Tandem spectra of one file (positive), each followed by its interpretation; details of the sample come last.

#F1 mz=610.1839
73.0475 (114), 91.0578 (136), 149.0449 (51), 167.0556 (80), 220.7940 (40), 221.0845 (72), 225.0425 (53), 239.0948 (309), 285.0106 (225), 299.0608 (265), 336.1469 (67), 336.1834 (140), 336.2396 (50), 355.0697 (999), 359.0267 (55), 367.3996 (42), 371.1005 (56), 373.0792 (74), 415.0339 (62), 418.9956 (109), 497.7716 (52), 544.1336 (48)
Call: Likely siloxane background ion. (p = 0.95). RT 8.9 min.

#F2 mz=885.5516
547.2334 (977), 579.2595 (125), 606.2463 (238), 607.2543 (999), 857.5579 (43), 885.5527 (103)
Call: [M+H]+ of C55H72N4O6; a weak lead is Pheophytin-b, C=Cc1c(C)c2cc3nc(c4c5[nH]c(cc6nc(cc1[nH]2)C(C=O)=C6CC)c(C)c5C(=O)C4C(=O)OC)C(CCC(=O)OCC=C(C)CCCC(C)CCCC(C)CCCC(C)C)C3C or something close to it. Class: Tetrapyrroles and derivatives. (p = 0.67). RT 7.6 min.
Peak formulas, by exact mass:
- 885.5527: precursor
- 857.5579: C54H73N4O5+ (loss of CO)
- 607.2543: C35H35N4O6+
- 606.2463: C35H34N4O6+•
- 579.2595: C34H35N4O5+
- 547.2334: C33H31N4O4+
Structure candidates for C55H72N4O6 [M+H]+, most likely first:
- Pheophytin-b, C=Cc1c(C)c2cc3nc(c4c5[nH]c(cc6nc(cc1[nH]2)C(C=O)=C6CC)c(C)c5C(=O)C4C(=O)OC)C(CCC(=O)OCC=C(C)CCCC(C)CCCC(C)CCCC(C)C)C3C: 0.67
- not listed: 0.33

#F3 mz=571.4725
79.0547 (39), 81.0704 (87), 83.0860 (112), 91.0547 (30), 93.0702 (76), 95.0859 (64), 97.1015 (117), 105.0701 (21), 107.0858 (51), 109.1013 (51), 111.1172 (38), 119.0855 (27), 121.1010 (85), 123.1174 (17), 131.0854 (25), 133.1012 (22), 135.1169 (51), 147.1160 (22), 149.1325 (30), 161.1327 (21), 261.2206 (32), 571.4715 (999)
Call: Ion formula probably C37H63O4+. RT 8.7 min.
Peak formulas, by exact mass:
- 571.4715: precursor
- 261.2206: C18H29O+
- 161.1327: C12H17+
- 149.1325: C11H17+
- 147.1160: C11H15+
- 135.1169: C10H15+
- 133.1012: C10H13+
- 131.0854: C10H11+
- 123.1174: C9H15+
- 121.1010: C9H13+
- 119.0855: C9H11+
- 111.1172: C8H15+
- 109.1013: C8H13+
- 107.0858: C8H11+
- 105.0701: C8H9+
- 97.1015: C7H13+
- 95.0859: C7H11+
- 93.0702: C7H9+
- 91.0547: C7H7+
- 83.0860: C6H11+
- 81.0704: C6H9+
- 79.0547: C6H7+

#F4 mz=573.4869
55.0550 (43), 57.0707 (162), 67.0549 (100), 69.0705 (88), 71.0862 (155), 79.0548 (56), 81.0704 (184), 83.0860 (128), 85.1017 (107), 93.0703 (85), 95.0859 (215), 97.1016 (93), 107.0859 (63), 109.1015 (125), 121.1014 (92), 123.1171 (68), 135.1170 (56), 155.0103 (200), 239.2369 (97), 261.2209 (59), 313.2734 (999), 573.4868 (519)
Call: Composition C37H65O4+; not identified further. Class: Glycerolipids. This scan alone may not settle the call. (p = 0.96). RT 7.3 min.
Peak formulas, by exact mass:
- 573.4868: precursor
- 313.2734: C19H37O3+
- 261.2209: C18H29O+
- 239.2369: C16H31O+
- 135.1170: C10H15+
- 123.1171: C9H15+
- 121.1014: C9H13+
- 109.1015: C8H13+
- 107.0859: C8H11+
- 97.1016: C7H13+
- 95.0859: C7H11+
- 93.0703: C7H9+
- 85.1017: C6H13+
- 83.0860: C6H11+
- 81.0704: C6H9+
- 79.0548: C6H7+
- 71.0862: C5H11+
- 69.0705: C5H9+
- 67.0549: C5H7+
- 57.0707: C4H9+
- 55.0550: C4H7+

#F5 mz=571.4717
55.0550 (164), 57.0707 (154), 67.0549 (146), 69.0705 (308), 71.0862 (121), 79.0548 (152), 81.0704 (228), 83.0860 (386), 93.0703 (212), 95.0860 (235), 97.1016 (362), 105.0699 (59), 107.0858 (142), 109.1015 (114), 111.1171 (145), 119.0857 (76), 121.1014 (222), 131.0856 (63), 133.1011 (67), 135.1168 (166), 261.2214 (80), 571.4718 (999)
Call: Ion formula probably C37H63O4+. RT 7.7 min.
Peak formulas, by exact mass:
- 571.4718: precursor
- 261.2214: C18H29O+
- 135.1168: C10H15+
- 133.1011: C10H13+
- 131.0856: C10H11+
- 121.1014: C9H13+
- 119.0857: C9H11+
- 111.1171: C8H15+
- 109.1015: C8H13+
- 107.0858: C8H11+
- 105.0699: C8H9+
- 97.1016: C7H13+
- 95.0860: C7H11+
- 93.0703: C7H9+
- 83.0860: C6H11+
- 81.0704: C6H9+
- 79.0548: C6H7+
- 71.0862: C5H11+
- 69.0705: C5H9+
- 67.0549: C5H7+
- 57.0707: C4H9+
- 55.0550: C4H7+

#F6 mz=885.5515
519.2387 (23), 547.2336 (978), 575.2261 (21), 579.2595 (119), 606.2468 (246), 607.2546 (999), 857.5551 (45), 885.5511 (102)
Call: [M+H]+ of C55H72N4O6; a weak lead is Pheophytin-b, C=Cc1c(C)c2cc3nc(c4c5[nH]c(cc6nc(cc1[nH]2)C(C=O)=C6CC)c(C)c5C(=O)C4C(=O)OC)C(CCC(=O)OCC=C(C)CCCC(C)CCCC(C)CCCC(C)C)C3C or something close to it. Class: Tetrapyrroles and derivatives. (p = 0.67). RT 8.0 min.
Peak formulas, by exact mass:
- 885.5511: precursor
- 857.5551: C54H73N4O5+ (loss of CO)
- 607.2546: C35H35N4O6+
- 606.2468: C35H34N4O6+•
- 579.2595: C34H35N4O5+
- 547.2336: C33H31N4O4+
Structure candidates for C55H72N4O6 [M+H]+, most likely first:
- Pheophytin-b, C=Cc1c(C)c2cc3nc(c4c5[nH]c(cc6nc(cc1[nH]2)C(C=O)=C6CC)c(C)c5C(=O)C4C(=O)OC)C(CCC(=O)OCC=C(C)CCCC(C)CCCC(C)CCCC(C)C)C3C: 0.67
- not listed: 0.33

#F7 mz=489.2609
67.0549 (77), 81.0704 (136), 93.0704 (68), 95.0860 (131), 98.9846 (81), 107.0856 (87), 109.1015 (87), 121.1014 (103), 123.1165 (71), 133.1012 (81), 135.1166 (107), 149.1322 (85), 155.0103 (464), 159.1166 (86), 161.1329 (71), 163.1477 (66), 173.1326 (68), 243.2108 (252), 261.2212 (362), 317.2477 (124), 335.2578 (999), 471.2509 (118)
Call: Ion formula probably C24H42O8P+. Class: Glycerophospholipids. (p = 0.79). RT 6.9 min.
Peak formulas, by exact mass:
- 471.2509: C24H40O7P+ (loss of H2O)
- 335.2578: C21H35O3+ (loss of C3H7O5P)
- 317.2477: C21H33O2+ (loss of C3H9O6P)
- 261.2212: C18H29O+
- 243.2108: C18H27+
- 173.1326: C13H17+
- 163.1477: C12H19+
- 161.1329: C12H17+
- 159.1166: C12H15+
- 155.0103: C3H8O5P+
- 149.1322: C11H17+
- 135.1166: C10H15+
- 133.1012: C10H13+
- 123.1165: C9H15+
- 121.1014: C9H13+
- 109.1015: C8H13+
- 107.0856: C8H11+
- 98.9846: H4O4P+
- 95.0860: C7H11+
- 93.0704: C7H9+
- 81.0704: C6H9+
- 67.0549: C5H7+

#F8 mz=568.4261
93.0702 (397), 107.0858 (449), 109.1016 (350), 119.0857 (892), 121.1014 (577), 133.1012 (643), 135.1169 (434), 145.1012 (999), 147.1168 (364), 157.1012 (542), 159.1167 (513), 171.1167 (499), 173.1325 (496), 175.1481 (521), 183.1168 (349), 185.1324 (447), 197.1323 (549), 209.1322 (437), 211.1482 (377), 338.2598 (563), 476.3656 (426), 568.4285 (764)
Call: Ion formula probably C40H55O2+. The selected precursor is its M+1 isotope peak. (p = 0.85). RT 7.7 min.

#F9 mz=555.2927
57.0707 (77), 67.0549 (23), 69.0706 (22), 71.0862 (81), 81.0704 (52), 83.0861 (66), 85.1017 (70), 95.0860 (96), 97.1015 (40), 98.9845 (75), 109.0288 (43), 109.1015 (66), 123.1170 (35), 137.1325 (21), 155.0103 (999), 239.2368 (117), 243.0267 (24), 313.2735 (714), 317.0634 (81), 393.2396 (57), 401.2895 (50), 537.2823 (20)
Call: Tentatively the lipid LPI 16:0 (C25H49O12P, [M+H-H2O]+). (p = 0.68). RT 7.4 min.
Peak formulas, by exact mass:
- 401.2895: C22H41O6+ (loss of C3H7O5P)
- 393.2396: C19H38O6P+ (loss of C6H10O5)
- 317.0634: C9H18O10P+
- 313.2735: C19H37O3+
- 239.2368: C16H31O+
- 155.0103: C3H8O5P+
- 109.1015: C8H13+
- 109.0288: C6H5O2+
- 98.9845: H4O4P+
- 95.0860: C7H11+
- 85.1017: C6H13+
- 83.0861: C6H11+
- 81.0704: C6H9+
- 71.0862: C5H11+
- 57.0707: C4H9+

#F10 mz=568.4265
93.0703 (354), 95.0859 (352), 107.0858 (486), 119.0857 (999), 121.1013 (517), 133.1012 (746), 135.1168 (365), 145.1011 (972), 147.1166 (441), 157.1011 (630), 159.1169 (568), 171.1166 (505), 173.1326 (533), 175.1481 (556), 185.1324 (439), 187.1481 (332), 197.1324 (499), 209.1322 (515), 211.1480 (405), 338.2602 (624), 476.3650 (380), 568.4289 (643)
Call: Tentative formulas, best first: C38H54N3O+ 0.16. By mass alone: 173.1326 C13H17+, 171.1166 C13H15+, 159.1169 C12H15+, 157.1011 C12H13+, 147.1166 C11H15+, 145.1011 C11H13+, 135.1168 C10H15+, 133.1012 C10H13+, 121.1013 C9H13+, 119.0857 C9H11+, 107.0858 C8H11+, 95.0859 C7H11+, 93.0703 C7H9+. RT 8.4 min.

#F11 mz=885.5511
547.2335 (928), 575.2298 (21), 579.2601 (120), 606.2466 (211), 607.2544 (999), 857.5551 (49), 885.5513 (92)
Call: [M+H]+ of C55H72N4O6; a weak lead is Pheophytin-b, C=Cc1c(C)c2cc3nc(c4c5[nH]c(cc6nc(cc1[nH]2)C(C=O)=C6CC)c(C)c5C(=O)C4C(=O)OC)C(CCC(=O)OCC=C(C)CCCC(C)CCCC(C)CCCC(C)C)C3C or something close to it. Class: Tetrapyrroles and derivatives. (p = 0.67). RT 8.6 min.
Peak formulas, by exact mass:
- 885.5513: precursor
- 857.5551: C54H73N4O5+ (loss of CO)
- 607.2544: C35H35N4O6+
- 606.2466: C35H34N4O6+•
- 579.2601: C34H35N4O5+
- 547.2335: C33H31N4O4+
Structure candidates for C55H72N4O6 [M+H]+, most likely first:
- Pheophytin-b, C=Cc1c(C)c2cc3nc(c4c5[nH]c(cc6nc(cc1[nH]2)C(C=O)=C6CC)c(C)c5C(=O)C4C(=O)OC)C(CCC(=O)OCC=C(C)CCCC(C)CCCC(C)CCCC(C)C)C3C: 0.67
- not listed: 0.33

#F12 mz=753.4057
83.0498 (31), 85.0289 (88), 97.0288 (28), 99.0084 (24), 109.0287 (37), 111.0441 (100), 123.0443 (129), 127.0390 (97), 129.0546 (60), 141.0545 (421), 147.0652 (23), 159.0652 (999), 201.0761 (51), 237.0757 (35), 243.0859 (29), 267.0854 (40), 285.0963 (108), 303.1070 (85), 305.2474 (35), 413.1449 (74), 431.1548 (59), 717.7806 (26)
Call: Tentative formulas, best first: C39H61O14+ 0.66. If right, neutral C39H60O14, [M+H]+. Under C39H61O14+: assigned ions: 431.1548 C19H27O11+, 413.1449 C19H25O10+, 303.1070 C13H19O8+, 285.0963 C13H17O7+, 267.0854 C13H15O6+, 201.0761 C9H13O5+, 159.0652 C7H11O4+, 141.0545 C7H9O3+, 129.0546 C6H9O3+, 127.0390 C6H7O3+, 123.0443 C7H7O2+, 111.0441 C6H7O2+, 85.0289 C4H5O2+. RT 6.6 min.

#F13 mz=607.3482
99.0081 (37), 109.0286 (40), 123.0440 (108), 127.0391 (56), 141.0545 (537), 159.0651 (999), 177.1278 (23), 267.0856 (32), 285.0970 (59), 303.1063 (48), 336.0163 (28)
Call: Tentative formulas, best first: C33H51O10+ 0.69. If right, neutral C33H50O10, [M+H]+. Under C33H51O10+: assigned ions: 303.1063 C13H19O8+, 285.0970 C13H17O7+, 159.0651 C7H11O4+, 141.0545 C7H9O3+, 127.0391 C6H7O3+, 123.0440 C7H7O2+. RT 6.7 min.

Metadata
Source: Stokesia
Acquired on: Orbitrap Fusion
Material: stem
Setting: botanical garden, adult live plants
Data set: UM Matthaei botanical garden & Herbarium
Accession: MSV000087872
